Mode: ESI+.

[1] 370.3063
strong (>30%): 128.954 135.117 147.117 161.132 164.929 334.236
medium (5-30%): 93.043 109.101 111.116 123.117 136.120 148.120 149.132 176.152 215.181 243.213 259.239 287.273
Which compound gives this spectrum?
Low-mass fragments fit 161.132 C12H17+, 149.132 C11H17+, 147.117 C11H15+, 135.117 C10H15+, 123.117 C9H15+, 111.116 C8H15+, 109.101 C8H13+. It comes off at 219 s.

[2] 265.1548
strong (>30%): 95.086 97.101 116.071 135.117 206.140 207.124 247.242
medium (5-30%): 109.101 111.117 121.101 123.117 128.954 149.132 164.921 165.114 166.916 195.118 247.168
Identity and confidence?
Tentative composition C14H21N2O3+. The call may need more than this one scan. It comes off at 189 s.

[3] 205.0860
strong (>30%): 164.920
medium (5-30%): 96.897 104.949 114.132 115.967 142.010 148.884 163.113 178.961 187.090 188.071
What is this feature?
Tentative composition C12H13O3+. A better scan would help confirm this. It comes off at 179 s.

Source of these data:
Organism or sample type: Homo sapiens
Material: plasma
Method: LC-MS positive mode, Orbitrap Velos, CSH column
Extract: modified Folch chloroform/methanol
Study: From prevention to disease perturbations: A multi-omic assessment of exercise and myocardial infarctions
